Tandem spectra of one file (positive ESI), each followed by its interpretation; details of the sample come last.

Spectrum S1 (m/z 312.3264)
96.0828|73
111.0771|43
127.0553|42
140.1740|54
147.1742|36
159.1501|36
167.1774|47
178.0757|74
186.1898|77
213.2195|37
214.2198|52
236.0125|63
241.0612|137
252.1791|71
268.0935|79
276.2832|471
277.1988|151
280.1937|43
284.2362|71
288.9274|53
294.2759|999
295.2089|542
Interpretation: Best ion formula, uncertain: C20H42NO+. A better scan would help confirm this. Much of the strong signal is not assigned to this ion. RT = 819 s

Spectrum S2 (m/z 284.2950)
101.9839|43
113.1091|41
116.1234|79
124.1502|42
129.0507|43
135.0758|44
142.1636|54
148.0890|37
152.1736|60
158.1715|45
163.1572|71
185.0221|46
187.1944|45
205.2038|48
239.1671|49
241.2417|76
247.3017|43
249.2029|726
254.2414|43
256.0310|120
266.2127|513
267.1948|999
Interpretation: Best ion formula, uncertain: C18H38NO+. Much of the strong signal is not assigned to this ion. RT = 820 s

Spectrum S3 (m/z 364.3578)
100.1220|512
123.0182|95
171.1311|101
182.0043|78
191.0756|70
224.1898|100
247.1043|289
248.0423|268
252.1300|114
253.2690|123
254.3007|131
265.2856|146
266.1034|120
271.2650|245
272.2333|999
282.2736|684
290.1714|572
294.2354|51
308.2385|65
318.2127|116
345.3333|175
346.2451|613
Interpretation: Composition C24H46NO+; not identified further. A better scan would help confirm this. Much of the strong signal is not assigned to this ion. RT = 822 s

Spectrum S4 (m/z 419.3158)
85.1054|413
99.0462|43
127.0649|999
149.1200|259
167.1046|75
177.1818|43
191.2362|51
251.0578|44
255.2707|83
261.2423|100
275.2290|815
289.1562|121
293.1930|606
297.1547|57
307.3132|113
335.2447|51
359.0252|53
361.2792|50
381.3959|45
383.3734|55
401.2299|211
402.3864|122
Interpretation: Best ion formula, uncertain: C26H43O4+. Much of the strong signal is not assigned to this ion. RT = 827 s

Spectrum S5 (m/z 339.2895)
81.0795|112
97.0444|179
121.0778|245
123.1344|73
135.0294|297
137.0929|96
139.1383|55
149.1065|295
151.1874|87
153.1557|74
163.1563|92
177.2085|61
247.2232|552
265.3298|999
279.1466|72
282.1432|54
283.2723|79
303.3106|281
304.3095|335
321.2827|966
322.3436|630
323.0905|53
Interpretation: Composition C21H39O3+; not identified further. A better scan would help confirm this. Much of the strong signal is not assigned to this ion. RT = 838 s

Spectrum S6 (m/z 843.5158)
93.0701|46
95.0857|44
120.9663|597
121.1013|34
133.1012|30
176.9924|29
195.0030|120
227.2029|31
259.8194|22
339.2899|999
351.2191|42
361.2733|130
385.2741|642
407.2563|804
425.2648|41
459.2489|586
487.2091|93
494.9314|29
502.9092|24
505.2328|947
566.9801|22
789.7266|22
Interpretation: Best ion formula, uncertain: C46H77NaO10P+. RT = 840 s.
Fragment ions: 93.0701 C7H9+; 95.0857 C7H11+; 195.0030 C3H9NaO6P+; 339.2899 C21H39O3+; 361.2733 C23H37O3+; 385.2741 C25H37O3+; 459.2489 C21H41NaO7P+; 505.2328 C25H39NaO7P+

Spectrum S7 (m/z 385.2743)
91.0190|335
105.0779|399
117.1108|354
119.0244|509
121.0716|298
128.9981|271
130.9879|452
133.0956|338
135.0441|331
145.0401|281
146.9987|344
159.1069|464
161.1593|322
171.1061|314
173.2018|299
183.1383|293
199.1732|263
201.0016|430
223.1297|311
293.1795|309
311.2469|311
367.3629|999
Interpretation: Composition C25H37O3+; not identified further. A better scan would help confirm this. Much of the strong signal is not assigned to this ion. RT = 841 s

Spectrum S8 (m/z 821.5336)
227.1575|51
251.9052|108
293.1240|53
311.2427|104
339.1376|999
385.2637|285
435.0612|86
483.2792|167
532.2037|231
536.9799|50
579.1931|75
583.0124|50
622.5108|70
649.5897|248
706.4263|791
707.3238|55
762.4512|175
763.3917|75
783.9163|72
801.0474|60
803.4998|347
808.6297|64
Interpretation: Composition C46H78O10P+; not identified further. A better scan would help confirm this. RT = 843 s

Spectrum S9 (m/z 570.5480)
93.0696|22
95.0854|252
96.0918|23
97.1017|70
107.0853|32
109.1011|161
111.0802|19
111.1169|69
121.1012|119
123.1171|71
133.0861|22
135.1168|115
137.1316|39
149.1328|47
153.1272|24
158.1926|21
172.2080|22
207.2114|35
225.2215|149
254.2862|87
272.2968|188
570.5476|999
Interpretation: Low-mass fragments fit 153.1272 C10H17O+, 149.1328 C11H17+, 135.1168 C10H15+, 133.0861 C6H13O3+, 123.1171 C9H15+, 121.1012 C9H13+, 111.1169 C8H15+, 111.0802 C7H11O+, 109.1011 C8H13+, 107.0853 C8H11+, 97.1017 C7H13+, 95.0854 C7H11+, 93.0696 C7H9+. RT = 847 s

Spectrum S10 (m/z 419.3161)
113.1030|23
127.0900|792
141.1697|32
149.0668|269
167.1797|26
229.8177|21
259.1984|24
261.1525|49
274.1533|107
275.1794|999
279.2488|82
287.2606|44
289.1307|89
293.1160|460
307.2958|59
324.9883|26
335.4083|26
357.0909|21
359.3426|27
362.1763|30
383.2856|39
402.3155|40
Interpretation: Composition C26H43O4+; not identified further. A better scan would help confirm this. Much of the strong signal is not assigned to this ion. RT = 849 s

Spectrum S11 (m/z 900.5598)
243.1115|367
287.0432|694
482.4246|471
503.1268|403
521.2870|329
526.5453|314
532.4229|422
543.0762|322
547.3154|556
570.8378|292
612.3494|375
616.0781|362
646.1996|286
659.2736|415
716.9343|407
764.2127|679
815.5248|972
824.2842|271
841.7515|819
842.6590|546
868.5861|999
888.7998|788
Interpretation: Best ion formula, uncertain: C47H83NO13P+. Another ion of the same compound would help confirm this. RT = 851 s

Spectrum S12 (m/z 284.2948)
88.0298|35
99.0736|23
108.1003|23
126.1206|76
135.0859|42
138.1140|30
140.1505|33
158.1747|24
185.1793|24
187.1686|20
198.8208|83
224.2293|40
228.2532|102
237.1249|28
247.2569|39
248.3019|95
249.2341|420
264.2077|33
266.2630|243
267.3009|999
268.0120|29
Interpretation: Best ion formula, uncertain: C18H38NO+. Much of the strong signal is not assigned to this ion. RT = 851 s

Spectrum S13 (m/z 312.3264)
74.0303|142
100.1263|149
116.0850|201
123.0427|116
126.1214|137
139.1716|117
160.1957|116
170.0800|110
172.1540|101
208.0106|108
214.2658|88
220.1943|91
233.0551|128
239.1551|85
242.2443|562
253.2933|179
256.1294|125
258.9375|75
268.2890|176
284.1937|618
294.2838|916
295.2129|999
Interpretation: Composition C20H42NO+; not identified further. A better scan would help confirm this. Much of the strong signal is not assigned to this ion. RT = 853 s

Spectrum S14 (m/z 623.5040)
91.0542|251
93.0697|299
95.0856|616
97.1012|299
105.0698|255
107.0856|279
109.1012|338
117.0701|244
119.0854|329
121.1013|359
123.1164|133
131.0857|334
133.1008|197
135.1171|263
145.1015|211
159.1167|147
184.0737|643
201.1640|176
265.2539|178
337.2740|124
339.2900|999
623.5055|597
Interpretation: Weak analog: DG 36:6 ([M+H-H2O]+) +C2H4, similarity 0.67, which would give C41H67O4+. Ranked ion formulas (unconfirmed): C41H67O4+ 0.87. Under C41H67O4+: fragments: 339.2900 C21H39O3+, 337.2740 C21H37O3+, 265.2539 C18H33O+, 201.1640 C15H21+, 159.1167 C12H15+, 145.1015 C11H13+, 135.1171 C10H15+, 133.1008 C10H13+, 131.0857 C10H11+, 123.1164 C9H15+, 121.1013 C9H13+, 119.0854 C9H11+, 117.0701 C9H9+, 109.1012 C8H13+, 107.0856 C8H11+, 105.0698 C8H9+, 97.1012 C7H13+, 95.0856 C7H11+, 93.0697 C7H9+, 91.0542 C7H7+. RT = 853 s

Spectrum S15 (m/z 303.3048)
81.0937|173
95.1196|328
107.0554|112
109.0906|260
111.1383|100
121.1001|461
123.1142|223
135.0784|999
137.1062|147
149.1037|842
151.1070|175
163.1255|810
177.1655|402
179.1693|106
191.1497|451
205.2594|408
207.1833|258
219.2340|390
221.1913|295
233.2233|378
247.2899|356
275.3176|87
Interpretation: Composition C22H39+; not identified further. A better scan would help confirm this. Much of the strong signal is not assigned to this ion. RT = 858 s

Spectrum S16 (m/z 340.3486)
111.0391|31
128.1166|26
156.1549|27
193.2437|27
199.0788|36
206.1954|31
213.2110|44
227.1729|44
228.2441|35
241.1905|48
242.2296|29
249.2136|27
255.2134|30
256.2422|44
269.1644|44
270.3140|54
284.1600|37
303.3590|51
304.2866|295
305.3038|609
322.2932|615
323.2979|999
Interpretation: Best ion formula, uncertain: C22H44NO+. The selected precursor is its M+2 isotope peak. RT = 866 s

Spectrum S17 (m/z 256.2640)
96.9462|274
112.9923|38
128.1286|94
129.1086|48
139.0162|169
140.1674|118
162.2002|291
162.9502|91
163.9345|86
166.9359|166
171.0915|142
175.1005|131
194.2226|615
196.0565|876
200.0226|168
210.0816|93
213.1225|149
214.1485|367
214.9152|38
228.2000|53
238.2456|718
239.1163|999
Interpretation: Best ion formula, uncertain: C16H34NO+. A better scan would help confirm this. Much of the strong signal is not assigned to this ion. RT = 867 s

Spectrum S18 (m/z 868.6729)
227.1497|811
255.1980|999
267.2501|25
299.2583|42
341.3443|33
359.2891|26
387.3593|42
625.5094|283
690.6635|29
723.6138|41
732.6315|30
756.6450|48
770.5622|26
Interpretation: Composition C46H94NO13+; not identified further. A better scan would help confirm this. RT = 880 s

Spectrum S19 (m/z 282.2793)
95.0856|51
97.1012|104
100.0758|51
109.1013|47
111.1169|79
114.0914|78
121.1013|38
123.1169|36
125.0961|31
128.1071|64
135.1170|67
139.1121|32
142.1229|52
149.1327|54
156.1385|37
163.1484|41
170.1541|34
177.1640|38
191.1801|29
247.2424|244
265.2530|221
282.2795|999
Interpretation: Tentatively the lipid FA 18:1 amide (C18H35NO, [M+H]+). Estimated probability 0.61. RT = 881 s.
Fragment ions: 95.0856 C7H11+; 97.1012 C7H13+; 100.0758 C5H10NO+; 109.1013 C8H13+; 111.1169 C8H15+; 114.0914 C6H12NO+; 121.1013 C9H13+; 123.1169 C9H15+; 125.0961 C8H13O+; 128.1071 C7H14NO+; 135.1170 C10H15+; 139.1121 C9H15O+; 142.1229 C8H16NO+; 149.1327 C11H17+; 156.1385 C9H18NO+; 170.1541 C10H20NO+; 247.2424 C18H31+ (H2O + NH3 lost); 265.2530 C18H33O+ (NH3 lost); 282.2795 precursor

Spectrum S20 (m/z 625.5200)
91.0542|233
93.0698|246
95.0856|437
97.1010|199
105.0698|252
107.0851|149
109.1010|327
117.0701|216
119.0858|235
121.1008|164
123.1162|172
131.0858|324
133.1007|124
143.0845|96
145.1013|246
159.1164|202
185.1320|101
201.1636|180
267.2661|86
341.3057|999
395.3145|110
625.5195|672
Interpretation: Best ion formula, uncertain: C41H69O4+. RT = 885 s.
Fragment ions: 91.0542 C7H7+; 93.0698 C7H9+; 95.0856 C7H11+; 97.1010 C7H13+; 105.0698 C8H9+; 107.0851 C8H11+; 109.1010 C8H13+; 117.0701 C9H9+; 119.0858 C9H11+; 121.1008 C9H13+; 123.1162 C9H15+; 131.0858 C10H11+; 133.1007 C10H13+; 145.1013 C11H13+; 159.1164 C12H15+; 185.1320 C14H17+; 201.1636 C15H21+; 341.3057 C21H41O3+; 625.5195 precursor

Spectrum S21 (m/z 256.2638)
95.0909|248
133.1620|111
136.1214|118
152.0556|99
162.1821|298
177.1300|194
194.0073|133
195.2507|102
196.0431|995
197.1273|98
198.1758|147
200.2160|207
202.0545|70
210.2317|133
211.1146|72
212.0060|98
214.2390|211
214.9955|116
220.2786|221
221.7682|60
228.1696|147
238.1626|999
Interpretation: Best ion formula, uncertain: C16H34NO+. Possibly formed in the source. Much of the strong signal is not assigned to this ion. RT = 887 s

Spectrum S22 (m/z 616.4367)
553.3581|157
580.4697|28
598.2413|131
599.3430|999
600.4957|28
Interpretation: Composition C40H58NO4+; not identified further. A better scan would help confirm this. Much of the strong signal is not assigned to this ion. RT = 888 s

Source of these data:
Organism or sample type: Homo sapiens
Mass spectrometer: LTQ Orbitrap Velos
Preparation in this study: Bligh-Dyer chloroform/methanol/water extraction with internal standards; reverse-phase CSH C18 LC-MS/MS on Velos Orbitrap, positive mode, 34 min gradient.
Treatment: mock infection
Material: cells
Strain: HEK293T-ACE2
Data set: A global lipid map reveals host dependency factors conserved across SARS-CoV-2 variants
